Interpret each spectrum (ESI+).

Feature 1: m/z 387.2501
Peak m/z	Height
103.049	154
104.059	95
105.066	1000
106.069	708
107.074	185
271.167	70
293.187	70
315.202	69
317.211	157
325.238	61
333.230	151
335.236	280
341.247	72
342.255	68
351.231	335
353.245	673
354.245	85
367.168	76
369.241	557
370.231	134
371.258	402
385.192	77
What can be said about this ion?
Ion formula C24H35O4+; adduct and structure open. A better scan would help confirm this. Retention 916 s.

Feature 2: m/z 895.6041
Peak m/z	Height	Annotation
304.176	24
318.092	21
321.251	47
338.257	28
339.262	64	C19H35N2O3+
340.272	26
355.254	30
414.296	448
415.302	78	C30H39O+
430.278	30
431.292	37
432.309	1000
433.309	120
434.310	21
448.309	58
449.160	20
449.331	38
450.321	53	C26H44NO5+
451.229	22
529.297	28
693.387	25
880.588	20
Which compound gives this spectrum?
Ion formula probably C52H83N2O10+. This ion alone may not settle the call. Retention 928 s.

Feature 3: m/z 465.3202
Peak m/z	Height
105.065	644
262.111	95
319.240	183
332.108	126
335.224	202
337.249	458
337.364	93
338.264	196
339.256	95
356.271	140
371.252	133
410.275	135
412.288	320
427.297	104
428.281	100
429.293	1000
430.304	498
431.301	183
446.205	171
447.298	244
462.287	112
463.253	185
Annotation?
Ion formula probably C27H45O6+. This ion alone may not settle the call. Much of the strong signal is not assigned to this ion. Retention 922 s.

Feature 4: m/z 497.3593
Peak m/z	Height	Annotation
105.067	25
107.079	16
131.071	14
280.149	30
319.240	62	C19H31N2O2+ loss of C8H18O4
337.248	237	C19H33N2O3+ loss of C8H16O3
338.254	37
353.251	14
355.258	25
426.299	1000	C27H40NO3+ loss of H9NO3
427.299	275	C26H39N2O3+ loss of CH10O3
428.311	41
429.295	107	C22H41N2O6+ loss of C5H8
444.310	441	C27H42NO4+ loss of 2 H2O + NH3
445.311	130
446.307	22
447.307	98
462.319	195	C27H44NO5+ loss of H2O + NH3
463.316	44	C26H43N2O5+ loss of CH6O
480.329	79	C27H46NO6+ loss of NH3
481.320	23
495.291	13
What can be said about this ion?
[M+NH4]+ of C27H45NO6; probably Ala-CA, CC(NC(=O)CCC(C)C1CCC2C3C(O)CC4CC(O)CCC4(C)C3CC(O)C12C)C(=O)O or a near isomer. Likely class: Steroids and steroid derivatives. Retention 908 s.

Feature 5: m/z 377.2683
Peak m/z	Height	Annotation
91.047	85
105.066	115
129.070	47	C10H9+
269.171	57
273.121	58
281.233	57
285.159	44
293.091	44
295.247	46
302.166	38
305.221	96
316.139	69
323.232	141
340.208	38
341.246	1000	C23H33O2+ loss of 2 H2O
342.254	282
358.151	41
359.107	42
359.281	58
360.248	44
361.155	43
375.250	96
Best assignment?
Likely formula C23H36O4 ([M+H]+, ion C23H37O4+). Retention 890 s.

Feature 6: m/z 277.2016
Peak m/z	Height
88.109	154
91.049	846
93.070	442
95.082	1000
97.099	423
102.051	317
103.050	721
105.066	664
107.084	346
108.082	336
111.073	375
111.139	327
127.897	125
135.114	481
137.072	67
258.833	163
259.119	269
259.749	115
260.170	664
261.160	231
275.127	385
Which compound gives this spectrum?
Low-mass fragments fit 108.082 C7H10N+. Retention 916 s.

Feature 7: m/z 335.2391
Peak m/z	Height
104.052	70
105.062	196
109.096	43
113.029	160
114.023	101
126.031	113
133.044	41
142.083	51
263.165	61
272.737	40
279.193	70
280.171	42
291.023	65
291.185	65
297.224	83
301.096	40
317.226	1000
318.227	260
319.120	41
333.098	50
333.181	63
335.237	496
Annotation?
Candidate ion formulas, none certain: C24H31O+, score 0.50. Retention 905 s.

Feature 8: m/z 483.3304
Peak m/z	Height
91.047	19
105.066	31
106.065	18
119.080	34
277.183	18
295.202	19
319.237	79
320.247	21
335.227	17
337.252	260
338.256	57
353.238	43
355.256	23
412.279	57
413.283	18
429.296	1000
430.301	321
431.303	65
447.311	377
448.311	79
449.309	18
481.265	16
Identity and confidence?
Ion formula probably C27H47O7+. This ion alone may not settle the call. Retention 918 s.

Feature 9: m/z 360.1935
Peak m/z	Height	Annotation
105.060	36
106.064	8
107.069	16
122.100	8
126.053	10
128.040	10
260.111	8
276.115	12
287.087	29
287.193	9
288.100	556	C17H13F3N+ loss of C5H12
289.106	113
302.115	43	C18H15F3N+ loss of C4H10
303.120	18
305.157	8
334.135	8
341.244	70
342.257	17
345.212	10
358.181	16
358.294	9
360.194	1000	precursor
What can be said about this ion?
Ion formula probably C22H25F3N+. Retention 895 s.
Candidates for C22H24F3N [M+H]+, with the chance of each: 0.20 2-hexyl-1-methyl-3-[3-(trifluoromethyl)phenyl]indole, CCCCCCc1c(-c2cccc(C(F)(F)F)c2)c2ccccc2n1C; 0.80 something else

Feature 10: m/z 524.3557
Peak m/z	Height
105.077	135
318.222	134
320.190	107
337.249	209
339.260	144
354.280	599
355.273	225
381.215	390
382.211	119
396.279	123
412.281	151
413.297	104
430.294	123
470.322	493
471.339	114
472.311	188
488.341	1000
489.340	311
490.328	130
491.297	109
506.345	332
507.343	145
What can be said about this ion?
Neutral losses: H2O to 506.345, 3 H2O to 470.322. Retention 955 s.

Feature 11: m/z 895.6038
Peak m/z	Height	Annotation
309.256	132
310.248	106
311.275	57	C23H35+
313.231	52
318.120	46	C13H20NO8+
337.249	126	C19H33N2O3+
355.262	213
356.272	154
373.267	69
413.270	66	C26H37O4+
426.315	55	C31H40N+
430.298	90
431.275	75
442.188	49	C24H28NO7+
448.305	1000	C26H42NO5+
449.305	705
450.307	321
480.333	115	C27H46NO6+
481.223	50	C28H33O7+
490.209	48	C25H32NO9+
491.170	46
493.372	75	C26H53O8+
Identity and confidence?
Ion formula probably C52H83N2O10+. Retention 949 s.

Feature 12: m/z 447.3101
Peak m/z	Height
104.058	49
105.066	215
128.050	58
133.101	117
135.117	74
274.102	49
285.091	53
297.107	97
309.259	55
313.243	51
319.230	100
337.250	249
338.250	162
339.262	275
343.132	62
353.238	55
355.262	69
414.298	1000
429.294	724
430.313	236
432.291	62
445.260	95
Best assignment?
Ion formula probably C27H43O5+. A better scan would help confirm this. Much of the strong signal is not assigned to this ion. Retention 922 s.

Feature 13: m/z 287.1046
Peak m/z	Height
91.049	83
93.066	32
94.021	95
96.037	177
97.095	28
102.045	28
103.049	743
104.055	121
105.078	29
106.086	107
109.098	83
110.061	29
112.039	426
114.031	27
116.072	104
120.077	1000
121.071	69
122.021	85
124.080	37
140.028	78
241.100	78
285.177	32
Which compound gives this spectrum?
Ion formula probably C15H15N2O4+. Retention 949 s.

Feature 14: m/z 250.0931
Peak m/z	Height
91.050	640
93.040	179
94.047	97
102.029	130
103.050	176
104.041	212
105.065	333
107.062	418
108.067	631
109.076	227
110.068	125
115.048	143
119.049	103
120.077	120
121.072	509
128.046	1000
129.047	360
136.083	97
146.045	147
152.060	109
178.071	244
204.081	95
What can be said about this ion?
Candidate ion formulas, none certain: C10H12N5O3+, score 0.24. Low-mass fragments fit 109.076 C6H9N2+. Retention 885 s.

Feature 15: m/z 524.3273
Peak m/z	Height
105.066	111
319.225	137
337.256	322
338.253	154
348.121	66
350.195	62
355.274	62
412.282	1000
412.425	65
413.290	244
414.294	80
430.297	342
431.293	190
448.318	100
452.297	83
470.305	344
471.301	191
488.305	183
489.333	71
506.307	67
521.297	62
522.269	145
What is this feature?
Neutral losses: 2 H2O to 488.305. Retention 883 s.

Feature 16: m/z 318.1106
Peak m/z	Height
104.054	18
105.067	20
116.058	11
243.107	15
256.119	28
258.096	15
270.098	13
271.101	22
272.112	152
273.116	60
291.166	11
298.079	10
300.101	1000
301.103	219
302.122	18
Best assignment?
Candidate ion formulas, none certain: C13H21NO6P+, score 0.33. Neutral losses: H2O to 300.101. Retention 891 s.

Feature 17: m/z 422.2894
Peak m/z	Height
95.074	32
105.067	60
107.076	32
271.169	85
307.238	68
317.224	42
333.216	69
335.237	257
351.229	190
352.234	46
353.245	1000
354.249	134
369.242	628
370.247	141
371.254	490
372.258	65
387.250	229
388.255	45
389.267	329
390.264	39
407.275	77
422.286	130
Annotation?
Ion formula probably C24H40NO5+. This ion alone may not settle the call. Retention 913 s.

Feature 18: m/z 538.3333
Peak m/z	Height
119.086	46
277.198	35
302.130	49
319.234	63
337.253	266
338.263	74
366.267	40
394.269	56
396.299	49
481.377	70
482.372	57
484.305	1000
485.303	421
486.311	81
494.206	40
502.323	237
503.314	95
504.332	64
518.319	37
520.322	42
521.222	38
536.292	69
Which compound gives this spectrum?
Candidate ion formulas, none certain: C29H49NO6P+, score 0.31; C26H53NO6PS+, score 0.12. Retention 891 s.

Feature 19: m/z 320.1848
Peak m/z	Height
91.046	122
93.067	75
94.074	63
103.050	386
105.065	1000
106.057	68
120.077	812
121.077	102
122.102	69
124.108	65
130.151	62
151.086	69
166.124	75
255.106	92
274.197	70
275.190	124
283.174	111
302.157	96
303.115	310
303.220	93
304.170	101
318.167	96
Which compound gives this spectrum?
Ion formula probably C18H26NO4+. A better scan would help confirm this. Much of the strong signal is not assigned to this ion. Retention 946 s.

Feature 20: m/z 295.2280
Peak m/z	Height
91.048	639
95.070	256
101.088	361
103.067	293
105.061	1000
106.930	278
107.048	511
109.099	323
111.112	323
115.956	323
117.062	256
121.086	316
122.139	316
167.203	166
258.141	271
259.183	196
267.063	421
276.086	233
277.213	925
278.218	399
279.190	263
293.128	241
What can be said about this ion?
Ion formula probably C18H31O3+. Much of the strong signal is not assigned to this ion. Retention 937 s.

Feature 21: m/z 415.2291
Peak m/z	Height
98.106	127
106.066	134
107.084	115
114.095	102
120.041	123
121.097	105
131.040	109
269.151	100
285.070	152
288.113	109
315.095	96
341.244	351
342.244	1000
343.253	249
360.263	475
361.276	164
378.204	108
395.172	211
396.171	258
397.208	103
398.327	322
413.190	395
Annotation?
Low-mass fragments fit 121.097 C4H13N2O2+, 106.066 C7H8N+. Retention 892 s.

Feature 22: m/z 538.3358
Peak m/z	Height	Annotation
103.046	48
105.065	759
106.067	106
107.081	71
266.118	57	C17H16NO2+
319.235	95
332.239	247
333.243	61
334.220	294
335.227	47
337.250	344
338.257	108
386.236	57
390.226	81	C22H32NO5+ loss of C7H16O3
394.264	77
484.300	1000
485.308	390	C26H45O8+ loss of C3H3N
486.295	90
502.316	360	C29H44NO6+ loss of 2 H2O
503.323	140
518.246	45
536.229	62
Annotation?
Ion formula probably C29H48NO8+. Likely class: Steroids and steroid derivatives. Retention 919 s.

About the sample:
Species: Niallia circulans
Mass spectrometer: micrOTOF-Q II
Preparation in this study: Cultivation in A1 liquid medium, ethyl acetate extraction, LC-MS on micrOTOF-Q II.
Material: culture extract
Medium: A1 liquid medium
Extract: ethyl acetate
Project: Dataset Creation from GNPS Molcular Networking - LOTE03
Tags: Marine, Bacteria
